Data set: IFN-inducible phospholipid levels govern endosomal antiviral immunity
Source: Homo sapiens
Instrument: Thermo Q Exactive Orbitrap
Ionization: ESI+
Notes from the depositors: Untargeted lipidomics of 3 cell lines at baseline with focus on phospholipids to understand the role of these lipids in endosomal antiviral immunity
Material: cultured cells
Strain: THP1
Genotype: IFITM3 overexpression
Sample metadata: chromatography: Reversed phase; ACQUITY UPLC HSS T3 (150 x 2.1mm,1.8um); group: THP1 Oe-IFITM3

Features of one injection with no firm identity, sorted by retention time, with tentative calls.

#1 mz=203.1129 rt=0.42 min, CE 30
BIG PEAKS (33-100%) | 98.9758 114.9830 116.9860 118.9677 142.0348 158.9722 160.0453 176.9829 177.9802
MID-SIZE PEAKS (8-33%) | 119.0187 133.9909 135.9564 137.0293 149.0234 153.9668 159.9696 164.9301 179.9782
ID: Unassigned. The spectrum may be mixed.

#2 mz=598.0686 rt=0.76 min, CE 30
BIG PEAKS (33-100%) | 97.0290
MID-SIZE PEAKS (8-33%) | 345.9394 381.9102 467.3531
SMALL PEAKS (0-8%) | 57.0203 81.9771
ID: Tentatively Uridine 5'-diphosphoglucuronic acid, O=C(O)C1OC(OP(=O)(O)OP(=O)(O)OCC2OC(n3ccc(=O)[nH]c3=O)C(O)C2O)C(O)C(O)C1O or a related isomer (C15H22N2O18P2, [M+NH4]+). (p = 0.70).
Fragment ions: 97.0290: C5H5O2+
Possible structures for C15H22N2O18P2 [M+NH4]+ (probability): Uridine 5'-diphosphoglucuronic acid, O=C(O)C1OC(OP(=O)(O)OP(=O)(O)OCC2OC(n3ccc(=O)[nH]c3=O)C(O)C2O)C(O)C(O)C1O (0.35); not listed (0.65)

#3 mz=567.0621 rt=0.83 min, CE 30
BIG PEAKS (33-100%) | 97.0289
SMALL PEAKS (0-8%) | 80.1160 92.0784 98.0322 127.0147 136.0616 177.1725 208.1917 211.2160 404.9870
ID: Tentatively Uridine diphosphate glucose, O=c1nc(O)ccn1C1OC(COP(=O)(O)OP(=O)(O)OC2OC(CO)C(O)C(O)C2O)C(O)C1O or a related isomer (C15H24N2O17P2, [M+H]+). Class: Pyrimidine nucleotides. (p = 0.60).
Fragment ions: 97.0289: C5H5O2+; 136.0616: C4H10NO4+
Possible structures for C15H24N2O17P2 [M+H]+ (probability): Uridine diphosphate glucose, O=c1nc(O)ccn1C1OC(COP(=O)(O)OP(=O)(O)OC2OC(CO)C(O)C(O)C2O)C(O)C1O (0.60); O=c1ccn(C2OC(COP(=O)(O)OP(=O)(O)OC3OC(C(O)CO)C(O)C3O)C(O)C2O)c(=O)[nH]1 (0.06); O=c1ccn(C2OC(COP(=O)(O)OP(=O)(O)OCC3(O)OC(CO)C(O)C3O)C(O)C2O)c(=O)[nH]1 (0.04); not listed (0.30)

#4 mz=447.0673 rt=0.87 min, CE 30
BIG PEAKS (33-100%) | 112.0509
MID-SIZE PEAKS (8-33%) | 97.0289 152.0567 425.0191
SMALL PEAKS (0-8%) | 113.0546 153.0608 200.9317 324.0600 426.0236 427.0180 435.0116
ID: [M+H]+ of C11H20N4O11P2; probably Cdp-ethanolamine, NCCOP(=O)(O)OP(=O)(O)OCC1OC(n2ccc(N)nc2=O)C(O)C1O or a near isomer. (p = 0.77).
Fragment ions: 97.0289: C5H5O2+; 112.0509: C4H6N3O+; 152.0567: C4H10NO5+
Possible structures for C11H20N4O11P2 [M+H]+ (probability): Cdp-ethanolamine, NCCOP(=O)(O)OP(=O)(O)OCC1OC(n2ccc(N)nc2=O)C(O)C1O (0.23); not listed (0.77)

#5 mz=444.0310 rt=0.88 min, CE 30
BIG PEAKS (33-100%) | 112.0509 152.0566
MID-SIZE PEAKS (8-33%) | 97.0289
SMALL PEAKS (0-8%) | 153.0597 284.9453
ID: Tentatively Guanosine diphosphate, Nc1nc(=O)c2ncn(C3OC(COP(=O)(O)OP(=O)(O)O)C(O)C3O)c2[nH]1 or a related isomer (C10H15N5O11P2, [M+H]+). Class: Purine nucleotides. (p = 0.64).
Fragment ions: 97.0289: C5H5O2+; 112.0509: C4H6N3O+
Possible structures for C10H15N5O11P2 [M+H]+ (probability): Guanosine diphosphate, Nc1nc(=O)c2ncn(C3OC(COP(=O)(O)OP(=O)(O)O)C(O)C3O)c2[nH]1 (0.38); N=C1c2ncn(C3OC(COP(=O)(O)OP(=O)(O)O)C(O)C3O)c2NC2ON12 (0.04); not listed (0.58)

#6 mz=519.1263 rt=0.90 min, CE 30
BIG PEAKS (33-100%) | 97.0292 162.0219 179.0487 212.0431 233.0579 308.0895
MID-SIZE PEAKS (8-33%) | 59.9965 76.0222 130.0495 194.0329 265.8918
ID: Fragments with one fitting formula: 97.0292 C5H5O2+.

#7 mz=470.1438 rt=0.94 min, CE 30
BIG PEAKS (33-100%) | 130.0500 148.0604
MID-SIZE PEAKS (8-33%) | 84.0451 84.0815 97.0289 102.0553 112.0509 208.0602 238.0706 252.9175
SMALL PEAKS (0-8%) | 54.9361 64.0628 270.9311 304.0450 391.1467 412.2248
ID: Fragments with one fitting formula: 130.0500 C5H8NO3+, 112.0509 C4H6N3O+, 102.0553 C4H8NO2+, 97.0289 C5H5O2+, 84.0815 C5H10N+, 84.0451 C4H6NO+. Possible markers: 84.0815 (lysine or pipecolate immonium), 84.0451 (glutamate or glutamine fragment). Tentative formulas, best first: C18H25N5O8P+ (75% of fragment height).

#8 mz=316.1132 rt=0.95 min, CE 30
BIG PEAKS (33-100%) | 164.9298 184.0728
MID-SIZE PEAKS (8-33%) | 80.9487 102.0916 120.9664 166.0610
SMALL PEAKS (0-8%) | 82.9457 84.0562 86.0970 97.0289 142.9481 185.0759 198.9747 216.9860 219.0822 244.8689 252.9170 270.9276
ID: Losses from the precursor: C5H8O4 to 184.0728. Fragments with one fitting formula: 102.0916 C5H12NO+, 97.0289 C5H5O2+, 84.0562 C3H6N3+.

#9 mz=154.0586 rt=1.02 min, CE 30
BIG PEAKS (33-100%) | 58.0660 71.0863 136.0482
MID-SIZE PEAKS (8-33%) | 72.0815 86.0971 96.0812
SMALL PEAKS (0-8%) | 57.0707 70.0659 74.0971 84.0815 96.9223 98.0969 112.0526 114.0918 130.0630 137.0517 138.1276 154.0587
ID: Likely Creatine, CN(CC(=O)O)C(=N)N (C4H9N3O2, [M+Na]+). Class: Carboxylic acids and derivatives. This ion alone may not settle the call. (p = 0.83).
Fragment ions: 58.0660: C3H8N+ (CHN2NaO2 lost); 70.0659: C4H8N+ (HN2NaO2 lost); 136.0482: C4H7N3NaO+ (H2O lost); 154.0587: precursor

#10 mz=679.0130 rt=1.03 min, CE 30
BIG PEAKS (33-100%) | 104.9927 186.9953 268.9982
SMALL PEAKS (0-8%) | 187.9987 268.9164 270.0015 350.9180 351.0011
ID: Tentative formulas, best first: C21H21N4O16P2S+ (98% of fragment height).

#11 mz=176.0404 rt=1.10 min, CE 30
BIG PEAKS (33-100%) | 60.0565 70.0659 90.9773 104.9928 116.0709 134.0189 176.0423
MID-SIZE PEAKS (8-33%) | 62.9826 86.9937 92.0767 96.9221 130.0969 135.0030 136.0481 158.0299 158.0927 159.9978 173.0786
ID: Unknown. The spectrum may be mixed.

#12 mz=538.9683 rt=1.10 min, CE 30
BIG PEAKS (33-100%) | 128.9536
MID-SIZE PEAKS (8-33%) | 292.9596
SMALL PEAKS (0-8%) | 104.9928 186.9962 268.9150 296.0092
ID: Reads as inorganic or metal-containing ion. (p = 0.80)

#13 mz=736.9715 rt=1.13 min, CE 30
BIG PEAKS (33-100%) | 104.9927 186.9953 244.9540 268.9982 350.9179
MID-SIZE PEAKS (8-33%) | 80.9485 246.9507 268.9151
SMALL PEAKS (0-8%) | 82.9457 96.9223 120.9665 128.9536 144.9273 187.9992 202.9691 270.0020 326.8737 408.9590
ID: Probably not a sample metabolite as such: salt cluster ion, C16H24O16ClNa10+. (p = 0.80)

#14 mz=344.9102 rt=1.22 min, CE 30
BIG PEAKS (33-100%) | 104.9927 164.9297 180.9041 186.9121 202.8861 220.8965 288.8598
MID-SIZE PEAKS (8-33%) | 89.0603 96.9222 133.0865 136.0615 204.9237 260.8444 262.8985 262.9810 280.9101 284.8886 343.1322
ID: Reads as inorganic or metal-containing ion. (p = 0.65) The spectrum may be mixed.

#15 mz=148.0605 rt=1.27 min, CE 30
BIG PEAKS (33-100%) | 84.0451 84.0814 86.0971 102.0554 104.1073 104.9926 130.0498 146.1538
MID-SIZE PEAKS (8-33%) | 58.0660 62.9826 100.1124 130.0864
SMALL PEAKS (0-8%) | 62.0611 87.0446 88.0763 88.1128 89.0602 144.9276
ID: [M+H]+ of C5H9NO4; best candidate, uncertain: glutamic acid, NC(CCC(=O)O)C(=O)O. Much of the strong signal is not assigned to this ion.

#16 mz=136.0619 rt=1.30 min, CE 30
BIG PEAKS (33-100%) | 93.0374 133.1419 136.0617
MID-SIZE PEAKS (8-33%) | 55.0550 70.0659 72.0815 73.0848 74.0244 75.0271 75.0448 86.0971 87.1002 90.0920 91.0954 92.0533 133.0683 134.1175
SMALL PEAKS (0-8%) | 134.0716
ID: Best ion formula, uncertain: C5H6N5+. Possibly formed in the source. Much of the strong signal is not assigned to this ion.

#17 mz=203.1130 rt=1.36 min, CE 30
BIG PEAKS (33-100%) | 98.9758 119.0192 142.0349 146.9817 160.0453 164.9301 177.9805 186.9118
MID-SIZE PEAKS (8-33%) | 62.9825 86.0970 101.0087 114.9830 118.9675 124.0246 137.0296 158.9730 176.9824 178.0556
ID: Unknown. The spectrum may be mixed.

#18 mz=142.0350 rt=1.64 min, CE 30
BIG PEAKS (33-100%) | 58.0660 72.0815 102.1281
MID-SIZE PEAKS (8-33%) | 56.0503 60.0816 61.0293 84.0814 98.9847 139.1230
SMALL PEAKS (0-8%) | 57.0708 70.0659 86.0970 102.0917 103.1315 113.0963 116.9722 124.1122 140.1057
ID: No annotation. The spectrum may be mixed.

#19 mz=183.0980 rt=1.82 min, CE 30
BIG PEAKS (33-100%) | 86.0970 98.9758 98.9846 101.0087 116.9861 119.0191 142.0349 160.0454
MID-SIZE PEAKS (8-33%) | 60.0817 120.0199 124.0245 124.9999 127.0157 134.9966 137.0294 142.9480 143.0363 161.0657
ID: No confident match or formula. The spectrum may be mixed.

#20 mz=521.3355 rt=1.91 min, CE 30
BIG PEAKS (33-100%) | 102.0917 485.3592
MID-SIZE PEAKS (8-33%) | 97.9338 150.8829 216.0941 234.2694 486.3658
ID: Fragments with one fitting formula: 102.0917 C5H12NO+. Tentative formulas, best first: C26H50ClN2O6+ (60% of fragment height).

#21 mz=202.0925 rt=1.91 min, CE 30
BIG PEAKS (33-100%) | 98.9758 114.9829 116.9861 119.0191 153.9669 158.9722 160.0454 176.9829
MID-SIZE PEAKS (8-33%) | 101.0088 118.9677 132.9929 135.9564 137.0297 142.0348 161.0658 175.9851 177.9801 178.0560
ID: Losses from the precursor: C3H6 to 160.0454.

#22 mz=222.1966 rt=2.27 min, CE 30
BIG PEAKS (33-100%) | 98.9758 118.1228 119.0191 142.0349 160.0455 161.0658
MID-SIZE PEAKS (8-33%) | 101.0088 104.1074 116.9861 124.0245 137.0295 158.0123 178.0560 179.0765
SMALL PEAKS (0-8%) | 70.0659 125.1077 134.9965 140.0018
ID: Fragments with one fitting formula: 125.1077 C7H13N2+. The spectrum may be mixed.

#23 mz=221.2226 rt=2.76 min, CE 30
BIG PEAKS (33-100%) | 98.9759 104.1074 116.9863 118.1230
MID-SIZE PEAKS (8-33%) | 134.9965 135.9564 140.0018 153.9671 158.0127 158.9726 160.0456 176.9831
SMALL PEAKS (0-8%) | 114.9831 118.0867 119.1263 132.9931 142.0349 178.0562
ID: Fragments with one fitting formula: 118.1230 C6H16NO+, 104.1074 C5H14NO+. Possible markers: 104.1074 (choline).

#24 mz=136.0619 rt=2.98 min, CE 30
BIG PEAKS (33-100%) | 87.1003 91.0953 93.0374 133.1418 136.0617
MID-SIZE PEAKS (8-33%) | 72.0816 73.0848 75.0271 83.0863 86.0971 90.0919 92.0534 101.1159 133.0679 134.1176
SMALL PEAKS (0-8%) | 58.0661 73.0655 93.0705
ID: Fragments with one fitting formula: 73.0655 C4H9O+.

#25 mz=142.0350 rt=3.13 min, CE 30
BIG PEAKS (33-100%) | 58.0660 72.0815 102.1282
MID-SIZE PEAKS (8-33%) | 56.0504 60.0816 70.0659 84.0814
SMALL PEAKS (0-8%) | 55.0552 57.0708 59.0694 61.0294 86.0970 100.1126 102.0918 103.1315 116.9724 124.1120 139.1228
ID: Unassigned. The spectrum may be mixed.
